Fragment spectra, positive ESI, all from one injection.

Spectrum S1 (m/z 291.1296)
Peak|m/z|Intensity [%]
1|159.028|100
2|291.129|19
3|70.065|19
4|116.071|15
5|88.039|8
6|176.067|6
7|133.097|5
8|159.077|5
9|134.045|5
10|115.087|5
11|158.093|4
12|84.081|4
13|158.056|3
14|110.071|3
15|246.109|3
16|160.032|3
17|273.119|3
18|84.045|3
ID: [M+H]+ of C10H18N4O6, probably Argininosuccinic acid, N=C(NCCCC(N)C(=O)O)NC(CC(=O)O)C(=O)O. Class: Carboxylic acids and derivatives. Confidence 0.83. RT = 19 s.
Candidates for C10H18N4O6 [M+H]+, with the chance of each: Argininosuccinic acid, N=C(NCCCC(N)C(=O)O)NC(CC(=O)O)C(=O)O (0.86) | none of these (0.14)
Assigned peaks: 291.129 = C10H19N4O6+ precursor | 176.067 = C5H10N3O4+ (piece *NC(=N)NC(CC(=O)O)C(=O)O) | 159.077 = C6H11N2O3+ | 134.045 = C4H8NO4+ (piece *NC(CC(=O)O)C(=O)O) | 133.097 = C5H13N2O2+ (piece *NCCCC(N)C(=O)O) | 116.071 = C5H10NO2+ (piece *CCCC(N)C(=O)O) | 115.087 = C5H11N2O+ | 88.039 = C3H6NO2+ | 70.065 = C4H8N+

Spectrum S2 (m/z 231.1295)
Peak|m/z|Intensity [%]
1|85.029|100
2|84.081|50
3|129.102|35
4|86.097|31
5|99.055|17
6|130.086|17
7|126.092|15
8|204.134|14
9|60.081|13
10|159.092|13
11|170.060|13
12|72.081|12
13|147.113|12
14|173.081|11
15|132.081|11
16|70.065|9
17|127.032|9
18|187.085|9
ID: Fragments with one fitting formula: 129.102 C6H13N2O+, 126.092 C7H12NO+, 99.055 C4H7N2O+, 86.097 C5H12N+, 84.081 C5H10N+, 72.081 C4H10N+, 70.065 C4H8N+, 60.081 C3H10N+. RT = 32 s

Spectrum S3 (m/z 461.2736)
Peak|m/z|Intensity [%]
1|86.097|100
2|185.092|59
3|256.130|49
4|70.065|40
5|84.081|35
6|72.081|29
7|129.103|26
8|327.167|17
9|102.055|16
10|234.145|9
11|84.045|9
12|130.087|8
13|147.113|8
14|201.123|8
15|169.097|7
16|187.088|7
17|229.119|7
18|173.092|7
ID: Tentative composition C22H38N4NaO5+. This spectrum alone may not be enough to confirm it. Confidence 0.67. RT = 43 s.
Assigned peaks: 256.130 = C11H18N3O4+ | 234.145 = C9H20N3O4+ | 201.123 = C9H17N2O3+ | 187.088 = C11H11N2O+ | 185.092 = C8H13N2O3+ | 173.092 = C7H13N2O3+ | 169.097 = C8H13N2O2+ | 147.113 = C6H15N2O2+ | 130.087 = C6H12NO2+ | 129.103 = C6H13N2O+ | 102.055 = C4H8NO2+ | 86.097 = C5H12N+ | 84.081 = C5H10N+ | 84.045 = C4H6NO+ | 72.081 = C4H10N+ | 70.065 = C4H8N+

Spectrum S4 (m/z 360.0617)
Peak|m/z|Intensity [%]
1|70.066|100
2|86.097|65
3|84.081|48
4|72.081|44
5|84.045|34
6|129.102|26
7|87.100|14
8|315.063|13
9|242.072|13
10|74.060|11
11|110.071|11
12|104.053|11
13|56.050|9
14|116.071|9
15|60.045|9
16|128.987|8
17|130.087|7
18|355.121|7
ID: Fragments with one fitting formula: 129.102 C6H13N2O+, 116.071 C5H10NO2+, 110.071 C5H8N3+, 86.097 C5H12N+, 84.081 C5H10N+, 84.045 C4H6NO+, 74.060 C3H8NO+, 72.081 C4H10N+, 70.066 C4H8N+, 60.045 C2H6NO+, 56.050 C3H6N+. RT = 61 s

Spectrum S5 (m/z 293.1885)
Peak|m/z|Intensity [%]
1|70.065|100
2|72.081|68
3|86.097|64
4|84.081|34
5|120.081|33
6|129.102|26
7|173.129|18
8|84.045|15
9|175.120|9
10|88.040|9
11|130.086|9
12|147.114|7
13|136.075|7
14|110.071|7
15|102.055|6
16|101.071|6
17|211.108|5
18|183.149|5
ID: Fragments with one fitting formula: 130.086 C6H12NO2+, 129.102 C6H13N2O+, 102.055 C4H8NO2+, 101.071 C4H9N2O+, 88.040 C3H6NO2+, 86.097 C5H12N+, 84.081 C5H10N+, 84.045 C4H6NO+, 72.081 C4H10N+, 70.065 C4H8N+. RT = 64 s

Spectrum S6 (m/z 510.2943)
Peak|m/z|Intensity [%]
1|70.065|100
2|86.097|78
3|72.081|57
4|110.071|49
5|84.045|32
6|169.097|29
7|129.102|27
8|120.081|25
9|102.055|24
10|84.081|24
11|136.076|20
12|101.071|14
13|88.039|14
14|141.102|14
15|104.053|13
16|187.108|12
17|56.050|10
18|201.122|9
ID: Fragments with one fitting formula: 169.097 C8H13N2O2+, 141.102 C7H13N2O+, 129.102 C6H13N2O+, 120.081 C8H10N+, 110.071 C5H8N3+, 102.055 C4H8NO2+, 101.071 C4H9N2O+, 88.039 C3H6NO2+, 86.097 C5H12N+, 84.081 C5H10N+, 84.045 C4H6NO+, 72.081 C4H10N+, 70.065 C4H8N+, 56.050 C3H6N+. RT = 180 s

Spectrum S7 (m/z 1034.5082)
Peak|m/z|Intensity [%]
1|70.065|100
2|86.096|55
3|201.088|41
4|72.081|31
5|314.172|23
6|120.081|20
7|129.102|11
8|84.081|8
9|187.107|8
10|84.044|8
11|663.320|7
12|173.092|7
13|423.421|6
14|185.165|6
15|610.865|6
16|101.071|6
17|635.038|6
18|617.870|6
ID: Fragments with one fitting formula: 173.092 C7H13N2O3+, 129.102 C6H13N2O+, 120.081 C8H10N+, 101.071 C4H9N2O+, 86.096 C5H12N+, 84.081 C5H10N+, 84.044 C4H6NO+, 72.081 C4H10N+, 70.065 C4H8N+. RT = 198 s

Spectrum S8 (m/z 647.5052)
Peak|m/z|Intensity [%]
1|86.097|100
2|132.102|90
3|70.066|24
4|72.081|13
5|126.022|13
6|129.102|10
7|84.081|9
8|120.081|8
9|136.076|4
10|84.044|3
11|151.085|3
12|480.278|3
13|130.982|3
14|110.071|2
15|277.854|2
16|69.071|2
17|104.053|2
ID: Fragments with one fitting formula: 132.102 C6H14NO2+, 129.102 C6H13N2O+, 120.081 C8H10N+, 86.097 C5H12N+, 84.081 C5H10N+, 72.081 C4H10N+, 70.066 C4H8N+. RT = 223 s

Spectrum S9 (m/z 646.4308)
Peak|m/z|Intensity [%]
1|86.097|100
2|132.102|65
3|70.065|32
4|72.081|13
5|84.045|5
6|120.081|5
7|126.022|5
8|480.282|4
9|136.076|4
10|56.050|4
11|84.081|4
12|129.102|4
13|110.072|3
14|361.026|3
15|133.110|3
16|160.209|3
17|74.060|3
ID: Fragments with one fitting formula: 132.102 C6H14NO2+, 120.081 C8H10N+, 86.097 C5H12N+, 84.045 C4H6NO+, 72.081 C4H10N+, 70.065 C4H8N+. RT = 223 s

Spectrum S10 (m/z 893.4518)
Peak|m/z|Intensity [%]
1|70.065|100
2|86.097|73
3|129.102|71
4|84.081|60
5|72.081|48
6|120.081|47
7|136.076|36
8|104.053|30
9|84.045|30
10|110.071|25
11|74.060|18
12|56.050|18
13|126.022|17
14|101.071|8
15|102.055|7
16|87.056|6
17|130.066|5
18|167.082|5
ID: Fragments with one fitting formula: 167.082 C8H11N2O2+, 136.076 C8H10NO+, 130.066 C9H8N+, 129.102 C6H13N2O+, 120.081 C8H10N+, 110.071 C5H8N3+, 102.055 C4H8NO2+, 101.071 C4H9N2O+, 87.056 C3H7N2O+, 86.097 C5H12N+, 84.081 C5H10N+, 84.045 C4H6NO+, 74.060 C3H8NO+, 72.081 C4H10N+, 70.065 C4H8N+, 56.050 C3H6N+. RT = 232 s

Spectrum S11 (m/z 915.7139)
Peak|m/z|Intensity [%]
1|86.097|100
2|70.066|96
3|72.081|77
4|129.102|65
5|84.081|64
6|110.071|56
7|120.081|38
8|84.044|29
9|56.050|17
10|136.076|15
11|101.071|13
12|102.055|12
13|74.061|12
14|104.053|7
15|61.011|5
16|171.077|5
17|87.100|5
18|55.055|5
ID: Fragments with one fitting formula: 171.077 C7H11N2O3+, 136.076 C8H10NO+, 129.102 C6H13N2O+, 120.081 C8H10N+, 110.071 C5H8N3+, 102.055 C4H8NO2+, 101.071 C4H9N2O+, 86.097 C5H12N+, 84.081 C5H10N+, 84.044 C4H6NO+, 74.061 C3H8NO+, 72.081 C4H10N+, 70.066 C4H8N+, 56.050 C3H6N+. RT = 235 s

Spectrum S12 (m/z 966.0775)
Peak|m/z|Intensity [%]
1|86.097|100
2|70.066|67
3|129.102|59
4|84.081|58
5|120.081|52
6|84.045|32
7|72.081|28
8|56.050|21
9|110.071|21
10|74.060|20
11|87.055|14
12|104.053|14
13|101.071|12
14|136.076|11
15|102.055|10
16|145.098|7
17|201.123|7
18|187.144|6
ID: Fragments with one fitting formula: 145.098 C6H13N2O2+, 136.076 C8H10NO+, 129.102 C6H13N2O+, 120.081 C8H10N+, 110.071 C5H8N3+, 102.055 C4H8NO2+, 101.071 C4H9N2O+, 87.055 C3H7N2O+, 86.097 C5H12N+, 84.081 C5H10N+, 84.045 C4H6NO+, 74.060 C3H8NO+, 72.081 C4H10N+, 70.066 C4H8N+, 56.050 C3H6N+. RT = 241 s

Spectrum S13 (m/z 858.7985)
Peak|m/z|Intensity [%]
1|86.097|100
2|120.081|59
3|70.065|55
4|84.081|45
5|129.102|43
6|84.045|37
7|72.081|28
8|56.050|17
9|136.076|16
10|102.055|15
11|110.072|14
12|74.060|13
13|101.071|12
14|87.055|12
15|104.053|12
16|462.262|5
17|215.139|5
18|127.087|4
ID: Fragments with one fitting formula: 136.076 C8H10NO+, 129.102 C6H13N2O+, 120.081 C8H10N+, 102.055 C4H8NO2+, 101.071 C4H9N2O+, 87.055 C3H7N2O+, 86.097 C5H12N+, 84.081 C5H10N+, 84.045 C4H6NO+, 74.060 C3H8NO+, 72.081 C4H10N+, 70.065 C4H8N+, 56.050 C3H6N+. RT = 245 s

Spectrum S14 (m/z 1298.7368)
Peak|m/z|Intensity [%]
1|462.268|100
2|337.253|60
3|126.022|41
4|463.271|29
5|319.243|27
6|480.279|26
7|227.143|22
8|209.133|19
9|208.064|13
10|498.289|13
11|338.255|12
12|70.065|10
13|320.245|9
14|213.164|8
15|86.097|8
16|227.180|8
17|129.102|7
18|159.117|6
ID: Fragments with one fitting formula: 159.117 C12H15+, 129.102 C6H13N2O+, 86.097 C5H12N+, 70.065 C4H8N+. RT = 247 s

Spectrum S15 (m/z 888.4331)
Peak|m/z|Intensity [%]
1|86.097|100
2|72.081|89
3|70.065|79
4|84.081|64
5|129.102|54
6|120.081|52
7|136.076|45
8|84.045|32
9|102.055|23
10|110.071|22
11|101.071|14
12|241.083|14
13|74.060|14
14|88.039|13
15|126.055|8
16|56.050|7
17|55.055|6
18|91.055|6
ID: Fragments with one fitting formula: 136.076 C8H10NO+, 129.102 C6H13N2O+, 126.055 C6H8NO2+, 120.081 C8H10N+, 110.071 C5H8N3+, 102.055 C4H8NO2+, 101.071 C4H9N2O+, 91.055 C7H7+, 88.039 C3H6NO2+, 86.097 C5H12N+, 84.081 C5H10N+, 84.045 C4H6NO+, 74.060 C3H8NO+, 72.081 C4H10N+, 70.065 C4H8N+, 56.050 C3H6N+, 55.055 C4H7+. RT = 256 s

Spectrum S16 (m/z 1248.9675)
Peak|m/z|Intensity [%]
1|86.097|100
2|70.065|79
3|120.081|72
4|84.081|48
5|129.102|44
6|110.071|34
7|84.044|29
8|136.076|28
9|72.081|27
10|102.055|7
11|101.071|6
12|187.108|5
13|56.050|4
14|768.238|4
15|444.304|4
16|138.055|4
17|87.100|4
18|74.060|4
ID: Fragments with one fitting formula: 136.076 C8H10NO+, 129.102 C6H13N2O+, 120.081 C8H10N+, 110.071 C5H8N3+, 102.055 C4H8NO2+, 101.071 C4H9N2O+, 86.097 C5H12N+, 84.081 C5H10N+, 84.044 C4H6NO+, 72.081 C4H10N+, 70.065 C4H8N+. RT = 257 s

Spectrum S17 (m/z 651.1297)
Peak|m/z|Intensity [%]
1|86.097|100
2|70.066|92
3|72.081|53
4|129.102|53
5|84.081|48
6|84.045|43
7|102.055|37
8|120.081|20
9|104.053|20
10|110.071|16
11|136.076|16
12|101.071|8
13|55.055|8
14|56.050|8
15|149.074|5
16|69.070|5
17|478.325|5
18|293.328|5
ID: Fragments with one fitting formula: 136.076 C8H10NO+, 129.102 C6H13N2O+, 120.081 C8H10N+, 110.071 C5H8N3+, 102.055 C4H8NO2+, 101.071 C4H9N2O+, 86.097 C5H12N+, 84.081 C5H10N+, 84.045 C4H6NO+, 72.081 C4H10N+, 70.066 C4H8N+, 56.050 C3H6N+, 55.055 C4H7+. RT = 259 s

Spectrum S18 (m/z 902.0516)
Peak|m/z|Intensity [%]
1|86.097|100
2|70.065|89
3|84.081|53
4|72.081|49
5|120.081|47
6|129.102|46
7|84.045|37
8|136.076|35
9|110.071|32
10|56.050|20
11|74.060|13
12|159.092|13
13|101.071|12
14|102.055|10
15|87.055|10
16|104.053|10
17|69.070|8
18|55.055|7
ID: Fragments with one fitting formula: 159.092 C10H11N2+, 136.076 C8H10NO+, 129.102 C6H13N2O+, 120.081 C8H10N+, 110.071 C5H8N3+, 102.055 C4H8NO2+, 101.071 C4H9N2O+, 87.055 C3H7N2O+, 86.097 C5H12N+, 84.081 C5H10N+, 84.045 C4H6NO+, 74.060 C3H8NO+, 72.081 C4H10N+, 70.065 C4H8N+, 69.070 C5H9+, 56.050 C3H6N+, 55.055 C4H7+. RT = 270 s

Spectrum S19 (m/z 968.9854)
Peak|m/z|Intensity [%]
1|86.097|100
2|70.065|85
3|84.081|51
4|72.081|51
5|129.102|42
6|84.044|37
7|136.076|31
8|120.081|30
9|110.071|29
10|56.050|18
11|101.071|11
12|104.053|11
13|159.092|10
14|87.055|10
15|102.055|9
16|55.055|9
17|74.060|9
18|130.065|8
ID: Fragments with one fitting formula: 159.092 C10H11N2+, 136.076 C8H10NO+, 130.065 C9H8N+, 129.102 C6H13N2O+, 120.081 C8H10N+, 110.071 C5H8N3+, 102.055 C4H8NO2+, 101.071 C4H9N2O+, 87.055 C3H7N2O+, 86.097 C5H12N+, 84.081 C5H10N+, 84.044 C4H6NO+, 74.060 C3H8NO+, 72.081 C4H10N+, 70.065 C4H8N+, 56.050 C3H6N+, 55.055 C4H7+. RT = 276 s

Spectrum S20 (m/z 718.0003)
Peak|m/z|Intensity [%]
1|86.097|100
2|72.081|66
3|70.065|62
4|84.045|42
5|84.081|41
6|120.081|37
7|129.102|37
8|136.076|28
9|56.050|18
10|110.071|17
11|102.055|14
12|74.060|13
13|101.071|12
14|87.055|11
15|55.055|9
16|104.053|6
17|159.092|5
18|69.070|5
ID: Fragments with one fitting formula: 159.092 C10H11N2+, 136.076 C8H10NO+, 129.102 C6H13N2O+, 120.081 C8H10N+, 110.071 C5H8N3+, 102.055 C4H8NO2+, 101.071 C4H9N2O+, 87.055 C3H7N2O+, 86.097 C5H12N+, 84.081 C5H10N+, 84.045 C4H6NO+, 74.060 C3H8NO+, 72.081 C4H10N+, 70.065 C4H8N+, 56.050 C3H6N+, 55.055 C4H7+. RT = 282 s

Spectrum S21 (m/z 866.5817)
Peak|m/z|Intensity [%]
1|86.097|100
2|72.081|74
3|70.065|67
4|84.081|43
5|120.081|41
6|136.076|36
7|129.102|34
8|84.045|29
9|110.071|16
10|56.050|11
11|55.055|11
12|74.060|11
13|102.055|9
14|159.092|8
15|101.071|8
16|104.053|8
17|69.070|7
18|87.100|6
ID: Fragments with one fitting formula: 159.092 C10H11N2+, 136.076 C8H10NO+, 129.102 C6H13N2O+, 120.081 C8H10N+, 110.071 C5H8N3+, 102.055 C4H8NO2+, 101.071 C4H9N2O+, 86.097 C5H12N+, 84.081 C5H10N+, 84.045 C4H6NO+, 74.060 C3H8NO+, 72.081 C4H10N+, 70.065 C4H8N+, 69.070 C5H9+, 56.050 C3H6N+, 55.055 C4H7+. RT = 284 s

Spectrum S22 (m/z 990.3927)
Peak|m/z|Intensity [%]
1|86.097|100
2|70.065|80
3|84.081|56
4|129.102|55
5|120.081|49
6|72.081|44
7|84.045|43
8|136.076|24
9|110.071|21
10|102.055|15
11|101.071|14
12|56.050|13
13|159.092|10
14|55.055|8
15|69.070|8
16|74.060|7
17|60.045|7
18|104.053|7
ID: Fragments with one fitting formula: 159.092 C10H11N2+, 136.076 C8H10NO+, 129.102 C6H13N2O+, 120.081 C8H10N+, 110.071 C5H8N3+, 102.055 C4H8NO2+, 101.071 C4H9N2O+, 86.097 C5H12N+, 84.081 C5H10N+, 84.045 C4H6NO+, 74.060 C3H8NO+, 72.081 C4H10N+, 70.065 C4H8N+, 69.070 C5H9+, 60.045 C2H6NO+, 56.050 C3H6N+, 55.055 C4H7+. RT = 293 s

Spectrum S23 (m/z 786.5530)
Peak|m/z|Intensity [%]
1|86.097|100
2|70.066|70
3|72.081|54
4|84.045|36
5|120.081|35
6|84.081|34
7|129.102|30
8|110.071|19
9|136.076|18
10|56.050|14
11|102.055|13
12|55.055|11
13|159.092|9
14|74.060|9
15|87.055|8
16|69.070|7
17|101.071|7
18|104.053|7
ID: Fragments with one fitting formula: 159.092 C10H11N2+, 136.076 C8H10NO+, 129.102 C6H13N2O+, 120.081 C8H10N+, 110.071 C5H8N3+, 102.055 C4H8NO2+, 101.071 C4H9N2O+, 87.055 C3H7N2O+, 86.097 C5H12N+, 84.081 C5H10N+, 84.045 C4H6NO+, 74.060 C3H8NO+, 72.081 C4H10N+, 70.066 C4H8N+, 69.070 C5H9+, 56.050 C3H6N+, 55.055 C4H7+. RT = 295 s

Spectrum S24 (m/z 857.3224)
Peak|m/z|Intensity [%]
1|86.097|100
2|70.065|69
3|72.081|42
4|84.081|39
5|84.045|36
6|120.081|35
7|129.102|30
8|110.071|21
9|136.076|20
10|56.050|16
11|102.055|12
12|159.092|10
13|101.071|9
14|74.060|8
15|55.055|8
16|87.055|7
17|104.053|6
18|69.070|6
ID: Fragments with one fitting formula: 159.092 C10H11N2+, 136.076 C8H10NO+, 129.102 C6H13N2O+, 120.081 C8H10N+, 110.071 C5H8N3+, 102.055 C4H8NO2+, 101.071 C4H9N2O+, 87.055 C3H7N2O+, 86.097 C5H12N+, 84.081 C5H10N+, 84.045 C4H6NO+, 74.060 C3H8NO+, 72.081 C4H10N+, 70.065 C4H8N+, 69.070 C5H9+, 56.050 C3H6N+, 55.055 C4H7+. RT = 296 s

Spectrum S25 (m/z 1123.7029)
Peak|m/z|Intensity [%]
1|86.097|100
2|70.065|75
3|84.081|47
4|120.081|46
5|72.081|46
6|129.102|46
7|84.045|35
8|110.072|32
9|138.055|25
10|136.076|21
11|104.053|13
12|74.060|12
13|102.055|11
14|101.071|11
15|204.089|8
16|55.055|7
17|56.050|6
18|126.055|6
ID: Tentatively Gramicidin S, CC(C)CC1NC(=O)C(CCCN)NC(=O)C(C(C)C)NC(=O)C2CCCN2C(=O)C(Cc2ccccc2)NC(=O)C(CC(C)C)NC(=O)C(CCCN)NC(=O)C(C(C)C)NC(=O)C2CCCN2C(=O)C(Cc2ccccc2)NC1=O or a related isomer (C60H92N12O10, [M+H-H2O]+). Confidence 0.52. RT = 296 s.
Candidates for C60H92N12O10 [M+H-H2O]+, with the chance of each: Gramicidin S, CC(C)CC1NC(=O)C(CCCN)NC(=O)C(C(C)C)NC(=O)C2CCCN2C(=O)C(Cc2ccccc2)NC(=O)C(CC(C)C)NC(=O)C(CCCN)NC(=O)C(C(C)C)NC(=O)C2CCCN2C(=O)C(Cc2ccccc2)NC1=O (0.22) | none of these (0.78)
Assigned peaks: 204.089 = C9H10N5O+ | 138.055 = C7H8NO2+ | 136.076 = C8H10NO+ | 129.102 = C6H13N2O+ | 126.055 = C6H8NO2+ | 120.081 = C8H10N+ | 110.072 = C5H8N3+ | 102.055 = C4H8NO2+ | 101.071 = C4H9N2O+ | 86.097 = C5H12N+ | 84.081 = C5H10N+ | 84.045 = C4H6NO+ | 74.060 = C3H8NO+ | 72.081 = C4H10N+ | 70.065 = C4H8N+ | 56.050 = C3H6N+ | 55.055 = C4H7+
